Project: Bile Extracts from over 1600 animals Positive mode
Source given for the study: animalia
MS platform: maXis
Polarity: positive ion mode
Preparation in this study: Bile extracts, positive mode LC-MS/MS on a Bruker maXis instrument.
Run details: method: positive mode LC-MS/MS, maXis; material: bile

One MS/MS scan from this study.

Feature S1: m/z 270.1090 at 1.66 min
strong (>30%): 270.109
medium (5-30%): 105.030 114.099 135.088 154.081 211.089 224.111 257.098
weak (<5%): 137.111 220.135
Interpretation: The ion is C14H17NNaO3+. This ion alone may not settle the call.
